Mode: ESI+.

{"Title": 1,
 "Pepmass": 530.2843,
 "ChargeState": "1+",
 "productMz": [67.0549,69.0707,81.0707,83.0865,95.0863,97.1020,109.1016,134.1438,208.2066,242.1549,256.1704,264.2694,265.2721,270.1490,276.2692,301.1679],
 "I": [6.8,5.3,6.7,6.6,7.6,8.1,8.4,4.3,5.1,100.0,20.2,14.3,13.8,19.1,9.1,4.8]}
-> Fragments with one fitting formula: 109.1016 C8H13+, 97.1020 C7H13+, 95.0863 C7H11+, 81.0707 C6H9+, 69.0707 C5H9+, 67.0549 C5H7+. No formula scored well. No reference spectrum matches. Observed at 12.5 min.

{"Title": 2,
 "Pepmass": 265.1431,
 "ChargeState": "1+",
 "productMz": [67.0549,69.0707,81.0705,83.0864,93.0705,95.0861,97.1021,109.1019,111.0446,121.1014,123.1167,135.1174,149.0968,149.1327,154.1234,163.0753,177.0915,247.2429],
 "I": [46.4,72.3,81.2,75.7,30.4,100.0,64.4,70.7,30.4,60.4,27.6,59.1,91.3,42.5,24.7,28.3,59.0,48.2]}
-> Fragments with one fitting formula: 154.1234 C9H16NO+, 149.1327 C11H17+, 149.0968 C10H13O+, 135.1174 C10H15+, 121.1014 C9H13+, 111.0446 C6H7O2+, 109.1019 C8H13+, 97.1021 C7H13+, 95.0861 C7H11+, 93.0705 C7H9+, 83.0864 C6H11+, 81.0705 C6H9+, 69.0707 C5H9+, 67.0549 C5H7+. No formula scored well. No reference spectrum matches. Observed at 12.5 min.

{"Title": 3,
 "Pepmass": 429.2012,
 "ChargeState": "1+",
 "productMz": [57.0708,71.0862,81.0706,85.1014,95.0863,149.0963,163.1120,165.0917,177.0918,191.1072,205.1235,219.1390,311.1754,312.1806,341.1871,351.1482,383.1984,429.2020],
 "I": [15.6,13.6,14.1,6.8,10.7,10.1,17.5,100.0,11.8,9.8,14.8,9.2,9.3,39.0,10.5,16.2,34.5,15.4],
 "ion": ["C4H9+","C5H11+","C6H9+","C6H13+","C7H11+","C10H13O+","C11H15O+","C10H13O2+","C11H13O2+","C12H15O2+","C13H17O2+","C14H19O2+","","","C20H25N2O3+ (C3H4O3 lost)","C21H21NO4+•","C22H27N2O4+ (CH2O2 lost)","C23H29N2O6+ precursor"]}
-> Tentative composition C23H29N2O6+. Observed at 12.5 min.

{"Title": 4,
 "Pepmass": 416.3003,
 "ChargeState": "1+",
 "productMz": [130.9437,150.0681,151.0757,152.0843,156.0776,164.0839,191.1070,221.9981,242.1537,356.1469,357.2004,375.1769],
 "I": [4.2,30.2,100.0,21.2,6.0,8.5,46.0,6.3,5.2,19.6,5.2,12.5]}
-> Ranked ion formulas (unconfirmed): C22H42NO6+, score 0.56. The first would be C22H41NO6 as [M+H]+. Under C22H42NO6+: fragments: 191.1070 C12H15O2+, 151.0757 C9H11O2+. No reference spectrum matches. Observed at 12.5 min.

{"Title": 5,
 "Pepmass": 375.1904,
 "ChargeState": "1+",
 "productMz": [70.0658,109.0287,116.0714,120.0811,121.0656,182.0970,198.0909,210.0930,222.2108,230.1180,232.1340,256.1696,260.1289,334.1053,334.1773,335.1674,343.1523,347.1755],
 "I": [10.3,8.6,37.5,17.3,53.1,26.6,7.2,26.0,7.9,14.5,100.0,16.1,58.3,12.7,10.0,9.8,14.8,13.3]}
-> Fragments with one fitting formula: 121.0656 C8H9O+, 120.0811 C8H10N+, 116.0714 C5H10NO2+, 109.0287 C6H5O2+, 70.0658 C4H8N+. Possible markers: 120.0811 (phenylalanine immonium). Ranked ion formulas (unconfirmed): C20H27N2O5+, score 0.13. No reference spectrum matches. Observed at 12.5 min.

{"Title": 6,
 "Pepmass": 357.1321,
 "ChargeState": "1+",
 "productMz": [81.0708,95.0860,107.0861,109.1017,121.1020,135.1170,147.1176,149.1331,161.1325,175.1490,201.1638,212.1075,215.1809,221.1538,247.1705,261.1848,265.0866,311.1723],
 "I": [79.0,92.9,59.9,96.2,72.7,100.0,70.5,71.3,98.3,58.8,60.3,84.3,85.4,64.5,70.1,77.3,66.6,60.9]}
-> Fragments with one fitting formula: 149.1331 C11H17+, 147.1176 C11H15+, 135.1170 C10H15+, 121.1020 C9H13+, 109.1017 C8H13+, 107.0861 C8H11+, 95.0860 C7H11+, 81.0708 C6H9+. No formula scored well. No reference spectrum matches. Observed at 12.5 min.

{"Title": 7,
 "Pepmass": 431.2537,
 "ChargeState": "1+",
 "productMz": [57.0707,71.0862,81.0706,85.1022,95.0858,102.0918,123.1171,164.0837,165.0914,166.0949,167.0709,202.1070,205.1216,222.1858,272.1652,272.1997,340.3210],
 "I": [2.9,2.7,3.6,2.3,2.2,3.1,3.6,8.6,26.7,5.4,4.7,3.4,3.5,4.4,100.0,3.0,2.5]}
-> Ranked ion formulas (unconfirmed): C24H35N2O5+, score 0.66. The first would be C24H34N2O5 as [M+H]+. Under C24H35N2O5+: fragment formulas: 272.1652 C17H22NO2+, 222.1858 C14H24NO+, 167.0709 C9H11O3+, 165.0914 C10H13O2+. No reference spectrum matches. Observed at 12.5 min.

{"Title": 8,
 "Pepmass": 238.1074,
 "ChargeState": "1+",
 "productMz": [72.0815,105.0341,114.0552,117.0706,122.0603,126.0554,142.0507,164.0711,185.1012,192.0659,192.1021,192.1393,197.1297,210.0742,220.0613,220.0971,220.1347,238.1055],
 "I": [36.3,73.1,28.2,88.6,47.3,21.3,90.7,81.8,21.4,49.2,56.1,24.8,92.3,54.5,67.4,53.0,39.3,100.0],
 "ion": ["C4H10N+","C7H5O+","C5H8NO2+","C9H9+","C7H8NO+","C6H8NO2+","C6H8NO3+ (C6H8O lost)","C9H10NO2+ (C3H6O2 lost)","","C10H10NO3+ (C2H6O lost)","C11H14NO2+ (CH2O2 lost)","","","","","C12H14NO3+ (H2O lost)","",""]}
-> Tentative composition C12H16NO4+. Observed at 12.5 min.

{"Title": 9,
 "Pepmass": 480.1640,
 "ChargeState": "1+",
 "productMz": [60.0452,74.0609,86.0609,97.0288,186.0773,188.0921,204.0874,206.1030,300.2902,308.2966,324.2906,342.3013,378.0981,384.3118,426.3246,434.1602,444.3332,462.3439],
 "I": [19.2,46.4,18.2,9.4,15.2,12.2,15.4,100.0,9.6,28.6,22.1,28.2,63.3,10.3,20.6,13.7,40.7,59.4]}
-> Mass differences fit CH2O2 to 434.1602. Fragments with one fitting formula: 97.0288 C5H5O2+, 86.0609 C4H8NO+, 74.0609 C3H8NO+. No formula scored well. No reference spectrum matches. Observed at 12.5 min.

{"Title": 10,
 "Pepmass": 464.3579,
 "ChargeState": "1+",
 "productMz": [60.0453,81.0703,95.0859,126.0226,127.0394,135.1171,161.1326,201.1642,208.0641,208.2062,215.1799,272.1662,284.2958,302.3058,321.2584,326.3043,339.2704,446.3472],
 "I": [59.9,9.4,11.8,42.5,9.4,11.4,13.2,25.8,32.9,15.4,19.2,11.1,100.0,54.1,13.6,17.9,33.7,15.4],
 "ion": ["","C6H9+","C7H11+","","C6H7O3+","C10H15+","C12H17+","C15H21+","","C14H26N+","C16H23+","","C18H38NO+","C18H40NO2+","","","",""]}
-> Tentative composition C24H50NO7+. The call may need more than this one scan. Observed at 12.5 min.

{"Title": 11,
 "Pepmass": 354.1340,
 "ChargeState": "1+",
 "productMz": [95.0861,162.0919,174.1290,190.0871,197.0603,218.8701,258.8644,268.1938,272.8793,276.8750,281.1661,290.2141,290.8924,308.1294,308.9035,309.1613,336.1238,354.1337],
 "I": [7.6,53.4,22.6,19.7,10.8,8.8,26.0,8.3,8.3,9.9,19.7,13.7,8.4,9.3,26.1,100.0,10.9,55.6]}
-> Fragments with one fitting formula: 174.1290 C12H16N+, 95.0861 C7H11+. No formula scored well. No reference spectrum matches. Observed at 12.5 min.

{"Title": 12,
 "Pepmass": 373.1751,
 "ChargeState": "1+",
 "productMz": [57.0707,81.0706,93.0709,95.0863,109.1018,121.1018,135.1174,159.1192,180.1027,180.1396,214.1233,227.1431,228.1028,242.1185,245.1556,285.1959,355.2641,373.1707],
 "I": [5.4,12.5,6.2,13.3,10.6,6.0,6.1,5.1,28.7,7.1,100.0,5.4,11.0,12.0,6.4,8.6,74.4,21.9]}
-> Fragments with one fitting formula: 135.1174 C10H15+, 121.1018 C9H13+, 109.1018 C8H13+, 95.0863 C7H11+, 81.0706 C6H9+. No formula scored well. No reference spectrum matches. Observed at 12.5 min.

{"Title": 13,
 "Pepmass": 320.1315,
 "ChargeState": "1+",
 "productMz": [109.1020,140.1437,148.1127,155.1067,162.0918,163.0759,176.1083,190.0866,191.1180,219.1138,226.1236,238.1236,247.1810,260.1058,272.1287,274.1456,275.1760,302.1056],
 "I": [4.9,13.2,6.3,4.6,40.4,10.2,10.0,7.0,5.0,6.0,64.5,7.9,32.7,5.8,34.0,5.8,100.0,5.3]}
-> Mass differences fit CH4S to 272.1287. Fragments with one fitting formula: 148.1127 C10H14N+, 140.1437 C9H18N+. No formula scored well. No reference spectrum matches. Observed at 12.5 min.

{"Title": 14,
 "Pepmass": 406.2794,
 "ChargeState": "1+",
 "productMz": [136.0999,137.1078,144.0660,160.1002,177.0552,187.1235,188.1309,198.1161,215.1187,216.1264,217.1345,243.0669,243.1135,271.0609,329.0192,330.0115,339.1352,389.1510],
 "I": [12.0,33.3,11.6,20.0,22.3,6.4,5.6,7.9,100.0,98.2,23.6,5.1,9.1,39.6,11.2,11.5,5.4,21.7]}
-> Fragments with one fitting formula: 144.0660 C6H10NO3+, 137.1078 C8H13N2+. No formula scored well. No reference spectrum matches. Observed at 12.5 min.

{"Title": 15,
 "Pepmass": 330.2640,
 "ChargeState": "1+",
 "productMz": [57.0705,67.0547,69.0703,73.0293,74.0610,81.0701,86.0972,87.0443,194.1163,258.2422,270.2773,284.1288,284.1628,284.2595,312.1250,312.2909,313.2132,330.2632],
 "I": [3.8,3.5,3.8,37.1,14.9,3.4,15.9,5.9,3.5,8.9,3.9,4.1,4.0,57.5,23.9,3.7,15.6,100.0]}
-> Mass differences fit CH2O2 to 284.2595. Fragments with one fitting formula: 87.0443 C4H7O2+, 86.0972 C5H12N+, 81.0701 C6H9+, 73.0293 C3H5O2+, 69.0703 C5H9+, 67.0547 C5H7+, 57.0705 C4H9+. Possible markers: 86.0972 (leucine or isoleucine immonium). No formula scored well. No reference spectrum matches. Observed at 12.5 min.

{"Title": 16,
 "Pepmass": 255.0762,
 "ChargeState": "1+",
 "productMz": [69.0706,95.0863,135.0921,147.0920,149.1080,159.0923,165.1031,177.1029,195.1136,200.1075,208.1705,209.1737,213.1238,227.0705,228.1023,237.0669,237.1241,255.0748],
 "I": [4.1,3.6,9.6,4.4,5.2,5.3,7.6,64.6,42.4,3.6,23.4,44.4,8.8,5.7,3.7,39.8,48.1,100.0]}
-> Mass differences fit H2O to 237.0669. Fragments with one fitting formula: 159.0923 C10H11N2+, 147.0920 C9H11N2+, 135.0921 C8H11N2+, 69.0706 C5H9+. No formula scored well. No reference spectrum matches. Observed at 12.5 min.

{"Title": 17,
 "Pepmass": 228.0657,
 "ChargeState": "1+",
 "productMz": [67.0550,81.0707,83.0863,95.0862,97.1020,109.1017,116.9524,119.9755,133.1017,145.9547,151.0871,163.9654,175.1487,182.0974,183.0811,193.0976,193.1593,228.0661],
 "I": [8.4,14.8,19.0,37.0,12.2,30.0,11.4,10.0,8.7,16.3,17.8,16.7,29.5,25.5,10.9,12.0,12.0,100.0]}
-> Fragments with one fitting formula: 151.0871 C8H11N2O+, 81.0707 C6H9+, 67.0550 C5H7+. No formula scored well. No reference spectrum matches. Observed at 12.5 min.

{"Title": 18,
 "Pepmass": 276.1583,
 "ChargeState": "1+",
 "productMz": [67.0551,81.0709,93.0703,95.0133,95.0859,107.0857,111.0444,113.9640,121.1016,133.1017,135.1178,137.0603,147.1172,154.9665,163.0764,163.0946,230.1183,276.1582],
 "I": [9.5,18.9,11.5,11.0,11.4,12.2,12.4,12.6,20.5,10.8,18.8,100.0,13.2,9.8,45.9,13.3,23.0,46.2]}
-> Mass differences fit C2H6O to 230.1183, C5H7NO3 to 147.1172. Fragments with one fitting formula: 147.1172 C11H15+, 135.1178 C10H15+, 133.1017 C10H13+, 121.1016 C9H13+, 111.0444 C6H7O2+, 107.0857 C8H11+, 95.0859 C7H11+, 95.0133 C5H3O2+, 93.0703 C7H9+. No formula scored well. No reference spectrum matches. Observed at 12.6 min.

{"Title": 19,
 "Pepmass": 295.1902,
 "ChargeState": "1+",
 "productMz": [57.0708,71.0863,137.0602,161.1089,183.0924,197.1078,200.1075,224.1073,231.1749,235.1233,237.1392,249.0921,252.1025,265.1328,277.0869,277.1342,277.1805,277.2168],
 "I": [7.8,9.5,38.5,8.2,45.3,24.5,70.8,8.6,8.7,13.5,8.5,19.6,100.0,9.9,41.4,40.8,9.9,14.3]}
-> Likely formula C17H26O4 ([M+H]+, ion C17H27O4+). Observed at 12.6 min.

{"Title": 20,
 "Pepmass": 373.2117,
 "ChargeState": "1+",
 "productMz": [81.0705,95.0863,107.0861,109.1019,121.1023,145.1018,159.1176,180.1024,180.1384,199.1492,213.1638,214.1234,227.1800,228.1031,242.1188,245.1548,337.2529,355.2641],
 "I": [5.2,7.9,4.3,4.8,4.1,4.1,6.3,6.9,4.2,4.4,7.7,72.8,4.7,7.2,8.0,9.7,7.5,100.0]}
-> Fragments with one fitting formula: 159.1176 C12H15+, 95.0863 C7H11+, 81.0705 C6H9+. No formula scored well. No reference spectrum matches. Observed at 12.6 min.

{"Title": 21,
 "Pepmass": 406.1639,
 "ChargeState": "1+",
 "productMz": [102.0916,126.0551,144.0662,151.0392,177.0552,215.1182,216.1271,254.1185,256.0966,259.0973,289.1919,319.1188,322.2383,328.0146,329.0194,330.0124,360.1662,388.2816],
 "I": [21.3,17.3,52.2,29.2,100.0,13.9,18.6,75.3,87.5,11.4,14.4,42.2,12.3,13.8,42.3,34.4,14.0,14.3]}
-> Fragments with one fitting formula: 151.0392 C8H7O3+, 144.0662 C6H10NO3+, 126.0551 C6H8NO2+, 102.0916 C5H12NO+. Ranked ion formulas (unconfirmed): C16H28N3O7S+, score 0.18. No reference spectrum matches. Observed at 12.6 min.

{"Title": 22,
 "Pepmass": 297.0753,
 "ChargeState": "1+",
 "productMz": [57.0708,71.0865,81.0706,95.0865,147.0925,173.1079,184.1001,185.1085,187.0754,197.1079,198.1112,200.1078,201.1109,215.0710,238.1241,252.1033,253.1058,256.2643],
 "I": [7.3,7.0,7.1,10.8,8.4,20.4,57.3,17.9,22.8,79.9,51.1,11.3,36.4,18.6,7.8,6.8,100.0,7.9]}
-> Fragments with one fitting formula: 147.0925 C9H11N2+, 81.0706 C6H9+. No formula scored well. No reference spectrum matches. Observed at 12.6 min.

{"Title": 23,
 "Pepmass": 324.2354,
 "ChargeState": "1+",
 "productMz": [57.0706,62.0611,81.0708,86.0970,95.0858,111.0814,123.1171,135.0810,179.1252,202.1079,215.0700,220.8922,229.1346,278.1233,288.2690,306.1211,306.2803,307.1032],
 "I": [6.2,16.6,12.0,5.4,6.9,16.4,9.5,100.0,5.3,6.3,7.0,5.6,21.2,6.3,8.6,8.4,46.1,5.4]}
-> Fragments with one fitting formula: 135.0810 C9H11O+, 123.1171 C9H15+, 111.0814 C7H11O+, 95.0858 C7H11+, 86.0970 C5H12N+, 81.0708 C6H9+, 57.0706 C4H9+. No formula scored well. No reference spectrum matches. Observed at 12.6 min.

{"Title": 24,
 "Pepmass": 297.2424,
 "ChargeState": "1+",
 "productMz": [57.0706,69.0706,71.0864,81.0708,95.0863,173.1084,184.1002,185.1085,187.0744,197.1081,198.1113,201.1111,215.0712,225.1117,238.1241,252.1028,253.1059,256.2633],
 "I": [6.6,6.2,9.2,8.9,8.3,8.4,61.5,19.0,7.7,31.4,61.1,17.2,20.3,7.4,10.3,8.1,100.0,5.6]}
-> Tentative composition C18H33O3+. Some main peaks are unassigned, so the spectrum may be mixed. Observed at 12.6 min.

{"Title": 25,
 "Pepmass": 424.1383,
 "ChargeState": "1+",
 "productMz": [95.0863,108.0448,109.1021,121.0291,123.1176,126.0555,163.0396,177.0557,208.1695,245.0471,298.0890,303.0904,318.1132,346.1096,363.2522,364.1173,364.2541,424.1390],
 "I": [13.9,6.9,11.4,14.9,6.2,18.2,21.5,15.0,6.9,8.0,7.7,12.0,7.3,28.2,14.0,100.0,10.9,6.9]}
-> Fragments with one fitting formula: 126.0555 C6H8NO2+, 123.1176 C9H15+, 109.1021 C8H13+, 108.0448 C6H6NO+, 95.0863 C7H11+. No formula scored well. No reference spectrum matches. Observed at 12.6 min.

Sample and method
Source given for the study: cereal vinegar sediment (food)
Instrument: Q Exactive HF-X
Material: cereal vinegar sediment
Method: positive mode, HSS T3, Q Exactive HF-X
Extract: 80% methanol
Project: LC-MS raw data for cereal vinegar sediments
